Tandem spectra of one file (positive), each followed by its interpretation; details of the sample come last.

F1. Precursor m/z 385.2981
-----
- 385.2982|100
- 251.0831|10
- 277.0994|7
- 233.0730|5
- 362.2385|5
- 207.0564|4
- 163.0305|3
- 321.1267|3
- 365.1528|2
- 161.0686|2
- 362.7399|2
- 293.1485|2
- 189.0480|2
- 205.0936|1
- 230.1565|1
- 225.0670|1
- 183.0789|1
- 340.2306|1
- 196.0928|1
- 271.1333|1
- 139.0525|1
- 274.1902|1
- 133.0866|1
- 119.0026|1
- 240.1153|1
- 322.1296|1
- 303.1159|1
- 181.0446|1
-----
Low-mass fragments fit 133.0866 C6H13O3+. Retention 444 s.

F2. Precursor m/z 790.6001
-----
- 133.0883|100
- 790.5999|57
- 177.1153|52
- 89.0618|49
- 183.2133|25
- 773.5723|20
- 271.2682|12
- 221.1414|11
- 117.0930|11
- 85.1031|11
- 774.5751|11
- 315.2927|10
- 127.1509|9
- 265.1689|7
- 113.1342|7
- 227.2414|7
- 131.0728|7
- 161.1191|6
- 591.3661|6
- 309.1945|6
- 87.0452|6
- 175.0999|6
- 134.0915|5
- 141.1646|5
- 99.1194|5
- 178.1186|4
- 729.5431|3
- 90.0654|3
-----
Neutral losses: NH3 to 773.5723. Low-mass fragments fit 141.1646 C10H21+, 87.0452 C4H7O2+. Retention 446 s.

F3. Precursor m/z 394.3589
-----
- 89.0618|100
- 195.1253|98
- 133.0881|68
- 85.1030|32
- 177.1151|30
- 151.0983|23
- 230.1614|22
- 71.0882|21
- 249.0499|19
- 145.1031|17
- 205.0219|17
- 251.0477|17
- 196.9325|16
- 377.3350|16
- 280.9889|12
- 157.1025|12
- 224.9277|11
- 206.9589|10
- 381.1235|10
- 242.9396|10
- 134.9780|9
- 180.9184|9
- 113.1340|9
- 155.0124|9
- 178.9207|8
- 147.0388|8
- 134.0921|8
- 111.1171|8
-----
Low-mass fragments fit 157.1025 C12H13+, 111.1171 C8H15+. Retention 446 s.

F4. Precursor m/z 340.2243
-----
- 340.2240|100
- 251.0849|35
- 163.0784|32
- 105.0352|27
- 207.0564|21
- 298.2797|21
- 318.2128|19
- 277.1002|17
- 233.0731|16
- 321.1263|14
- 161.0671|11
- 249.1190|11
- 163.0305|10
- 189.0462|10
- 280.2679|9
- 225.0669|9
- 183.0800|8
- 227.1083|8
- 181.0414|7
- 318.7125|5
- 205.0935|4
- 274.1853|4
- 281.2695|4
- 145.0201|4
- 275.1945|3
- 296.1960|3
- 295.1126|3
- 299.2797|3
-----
Unassigned. Retention 448 s.

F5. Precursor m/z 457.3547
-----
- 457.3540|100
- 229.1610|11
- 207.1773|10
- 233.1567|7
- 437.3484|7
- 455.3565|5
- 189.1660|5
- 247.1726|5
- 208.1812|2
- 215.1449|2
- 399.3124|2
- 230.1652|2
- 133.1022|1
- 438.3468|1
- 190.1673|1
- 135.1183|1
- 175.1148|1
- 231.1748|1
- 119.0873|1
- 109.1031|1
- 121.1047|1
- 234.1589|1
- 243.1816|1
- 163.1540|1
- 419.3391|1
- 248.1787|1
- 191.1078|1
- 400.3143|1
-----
Neutral losses: HF to 437.3484. Low-mass fragments fit 133.1022 C10H13+. Retention 457 s.

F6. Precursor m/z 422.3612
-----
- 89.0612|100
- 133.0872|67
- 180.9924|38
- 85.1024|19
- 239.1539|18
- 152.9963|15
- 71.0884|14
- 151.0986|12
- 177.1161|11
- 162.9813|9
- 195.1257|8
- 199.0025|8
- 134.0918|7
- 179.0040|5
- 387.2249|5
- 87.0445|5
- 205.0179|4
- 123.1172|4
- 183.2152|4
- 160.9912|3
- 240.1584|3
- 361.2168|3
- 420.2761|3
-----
Low-mass fragments fit 133.0872 C6H13O3+, 85.1024 C6H13+. Possible markers: 133.0872 (polyethylene glycol unit). Retention 459 s.

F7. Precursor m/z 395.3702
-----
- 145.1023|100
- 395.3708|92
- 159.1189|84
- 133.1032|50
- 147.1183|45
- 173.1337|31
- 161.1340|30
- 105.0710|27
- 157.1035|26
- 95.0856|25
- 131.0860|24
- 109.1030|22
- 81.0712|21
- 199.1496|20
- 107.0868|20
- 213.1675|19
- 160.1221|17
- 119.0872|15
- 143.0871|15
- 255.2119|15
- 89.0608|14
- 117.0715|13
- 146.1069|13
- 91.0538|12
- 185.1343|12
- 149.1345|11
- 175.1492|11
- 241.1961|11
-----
Tentative composition C29H47+. This scan alone may not settle the call. Retention 467 s.

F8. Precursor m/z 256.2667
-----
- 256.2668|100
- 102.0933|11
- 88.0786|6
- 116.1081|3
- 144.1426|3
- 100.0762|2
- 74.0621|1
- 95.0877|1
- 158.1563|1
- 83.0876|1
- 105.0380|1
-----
Not annotated. Retention 468 s.

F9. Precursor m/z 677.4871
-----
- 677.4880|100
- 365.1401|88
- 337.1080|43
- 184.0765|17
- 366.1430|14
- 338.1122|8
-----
Tentative composition C34H70NaO11+. Another ion of the same compound would help confirm this. Retention 470 s.

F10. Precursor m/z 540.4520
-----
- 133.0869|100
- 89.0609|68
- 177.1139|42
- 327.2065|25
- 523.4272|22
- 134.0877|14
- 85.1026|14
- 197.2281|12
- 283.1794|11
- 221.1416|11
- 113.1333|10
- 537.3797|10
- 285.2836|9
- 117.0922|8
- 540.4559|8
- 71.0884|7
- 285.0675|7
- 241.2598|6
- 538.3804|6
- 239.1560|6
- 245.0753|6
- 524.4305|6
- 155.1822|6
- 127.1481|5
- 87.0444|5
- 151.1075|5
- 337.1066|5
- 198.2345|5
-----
Neutral losses: NH3 to 523.4272. Tentatively CCCCCCCCCCCCCCOCCOCCOCCOCCOCCOCCOCCO or a related isomer (C28H58O8, [M+NH4]+). This scan alone may not settle the call. (p = 0.59). Retention 472 s.
Structure candidates for C28H58O8 [M+NH4]+, most likely first: CCCCCCCCCCCCCCOCCOCCOCCOCCOCCOCCOCCO: 59%; other: 41%

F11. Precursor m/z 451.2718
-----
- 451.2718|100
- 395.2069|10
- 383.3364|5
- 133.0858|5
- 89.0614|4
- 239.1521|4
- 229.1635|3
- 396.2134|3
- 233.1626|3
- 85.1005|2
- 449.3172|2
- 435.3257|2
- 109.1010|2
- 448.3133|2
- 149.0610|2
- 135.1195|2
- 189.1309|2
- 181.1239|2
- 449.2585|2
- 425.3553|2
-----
Low-mass fragments fit 109.1010 C8H13+, 85.1005 C6H13+. Retention 473 s.

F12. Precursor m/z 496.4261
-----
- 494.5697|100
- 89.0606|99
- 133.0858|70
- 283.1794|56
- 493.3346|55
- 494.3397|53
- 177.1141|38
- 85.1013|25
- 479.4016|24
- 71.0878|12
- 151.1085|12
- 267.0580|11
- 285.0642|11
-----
Neutral losses: NH3 to 479.4016. Low-mass fragments fit 89.0606 C4H9O2+, 85.1013 C6H13+. Possible markers: 89.0606 (polyethylene glycol unit). Retention 473 s.

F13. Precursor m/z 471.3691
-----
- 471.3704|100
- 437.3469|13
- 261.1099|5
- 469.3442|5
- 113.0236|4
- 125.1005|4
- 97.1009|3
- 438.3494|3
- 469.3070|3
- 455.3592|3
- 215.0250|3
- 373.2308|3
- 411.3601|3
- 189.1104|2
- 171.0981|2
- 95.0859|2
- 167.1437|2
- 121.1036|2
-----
Low-mass fragments fit 113.0236 C5H5O3+, 97.1009 C7H13+, 95.0859 C7H11+. Retention 479 s.

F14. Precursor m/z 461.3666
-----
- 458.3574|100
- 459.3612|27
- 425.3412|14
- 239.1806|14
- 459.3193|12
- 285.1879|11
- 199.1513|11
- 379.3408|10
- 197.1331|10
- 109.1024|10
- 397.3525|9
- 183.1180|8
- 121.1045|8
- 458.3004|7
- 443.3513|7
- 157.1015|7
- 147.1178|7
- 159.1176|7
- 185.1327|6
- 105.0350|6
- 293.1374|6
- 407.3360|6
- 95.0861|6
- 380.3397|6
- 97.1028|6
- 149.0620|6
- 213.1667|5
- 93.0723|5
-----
Tentative composition C29H49O4+. This scan alone may not settle the call. Retention 480 s.

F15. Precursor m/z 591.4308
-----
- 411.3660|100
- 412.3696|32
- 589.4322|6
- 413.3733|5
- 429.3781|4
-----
Neutral losses: C6H12O6 to 411.3660. C35H59O7+; most likely C35H58O7 as [M+H]+. No structure assigned. Retention 481 s.

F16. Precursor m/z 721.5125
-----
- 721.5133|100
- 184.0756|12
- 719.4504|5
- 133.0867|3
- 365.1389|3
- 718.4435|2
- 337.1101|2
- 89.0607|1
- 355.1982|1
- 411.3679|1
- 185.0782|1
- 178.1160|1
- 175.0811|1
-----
Low-mass fragments fit 133.0867 C6H13O3+, 89.0607 C4H9O2+. Possible markers: 133.0867 (polyethylene glycol unit). Retention 482 s.

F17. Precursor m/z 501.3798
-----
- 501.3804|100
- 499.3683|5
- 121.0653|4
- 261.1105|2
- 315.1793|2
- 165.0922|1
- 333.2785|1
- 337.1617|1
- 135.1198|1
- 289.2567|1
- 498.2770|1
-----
Low-mass fragments fit 165.0922 C10H13O2+, 121.0653 C8H9O+. Retention 483 s.

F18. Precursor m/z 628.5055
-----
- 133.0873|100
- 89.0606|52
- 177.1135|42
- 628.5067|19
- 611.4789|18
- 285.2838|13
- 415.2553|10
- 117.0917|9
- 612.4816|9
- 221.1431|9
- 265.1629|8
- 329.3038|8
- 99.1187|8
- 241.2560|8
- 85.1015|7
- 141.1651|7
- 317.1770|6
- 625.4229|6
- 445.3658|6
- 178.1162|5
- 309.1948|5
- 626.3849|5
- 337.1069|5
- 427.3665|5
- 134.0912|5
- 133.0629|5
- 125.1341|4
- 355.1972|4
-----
Neutral losses: NH3 to 611.4789. Low-mass fragments fit 141.1651 C10H21+, 133.0873 C6H13O3+, 117.0917 C6H13O2+, 89.0606 C4H9O2+, 85.1015 C6H13+. Possible markers: 133.0873 (polyethylene glycol unit), 89.0606 (polyethylene glycol unit). Retention 483 s.

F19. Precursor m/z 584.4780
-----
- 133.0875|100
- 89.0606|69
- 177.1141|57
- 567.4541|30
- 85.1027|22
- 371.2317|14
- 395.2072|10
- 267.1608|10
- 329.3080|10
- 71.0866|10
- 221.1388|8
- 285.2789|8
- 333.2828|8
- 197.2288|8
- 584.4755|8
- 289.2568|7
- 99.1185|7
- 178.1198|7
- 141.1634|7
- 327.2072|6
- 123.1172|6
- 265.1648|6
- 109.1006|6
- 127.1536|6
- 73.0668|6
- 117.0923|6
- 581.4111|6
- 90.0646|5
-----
Neutral losses: NH3 to 567.4541. Tentative composition C30H66NO9+. This scan alone may not settle the call. Retention 484 s.

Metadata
Sample origin: Homo sapiens
Acquired on: maXis
Preparation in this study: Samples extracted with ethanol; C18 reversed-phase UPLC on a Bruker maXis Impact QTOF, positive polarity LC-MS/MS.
Method: C18 RP-UPLC maXis Impact positive mode
Clinical group: healthy late preterm infant
Material: oral cavity swab
